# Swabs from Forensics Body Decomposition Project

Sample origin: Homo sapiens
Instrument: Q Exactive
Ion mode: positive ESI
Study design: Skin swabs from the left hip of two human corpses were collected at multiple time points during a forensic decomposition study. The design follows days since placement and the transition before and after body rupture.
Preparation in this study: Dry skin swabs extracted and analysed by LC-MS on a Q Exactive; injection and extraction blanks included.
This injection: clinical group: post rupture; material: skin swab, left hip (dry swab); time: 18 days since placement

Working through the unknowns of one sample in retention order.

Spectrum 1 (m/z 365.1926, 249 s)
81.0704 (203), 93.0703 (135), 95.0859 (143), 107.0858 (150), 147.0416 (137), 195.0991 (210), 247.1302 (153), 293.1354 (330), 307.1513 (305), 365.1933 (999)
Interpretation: Tentative composition C18H30NaO6+. (p = 0.59).
Assigned peaks: 81.0704 C6H9+ | 93.0703 C7H9+ | 95.0859 C7H11+ | 107.0858 C8H11+ | 147.0416 C7H8NaO2+ | 195.0991 C9H16NaO3+ | 247.1302 C13H20NaO3+ | 293.1354 C14H22NaO5+ | 307.1513 C15H24NaO5+ | 365.1933 C18H30NaO6+ (precursor)

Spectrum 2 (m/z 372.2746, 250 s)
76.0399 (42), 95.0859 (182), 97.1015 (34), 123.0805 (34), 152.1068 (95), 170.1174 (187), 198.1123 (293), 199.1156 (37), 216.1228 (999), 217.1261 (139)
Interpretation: Tentative composition C20H38NO5+. (p = 0.59).
Assigned peaks: 76.0399 C2H6NO2+ | 95.0859 C7H11+ | 152.1068 C9H14NO+ | 170.1174 C9H16NO2+ | 198.1123 C10H16NO3+ | 216.1228 C10H18NO4+

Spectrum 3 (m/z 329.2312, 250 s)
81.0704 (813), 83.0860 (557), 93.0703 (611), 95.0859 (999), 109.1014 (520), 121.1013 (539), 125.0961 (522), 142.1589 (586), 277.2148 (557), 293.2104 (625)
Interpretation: Tentatively the lipid FA 18:2;O3 (C18H32O5, [M+H]+). (p = 0.65).
Assigned peaks: 81.0704 C6H9+ | 83.0860 C6H11+ | 93.0703 C7H9+ | 95.0859 C7H11+ | 109.1014 C8H13+ | 125.0961 C8H13O+ | 293.2104 C18H29O3+
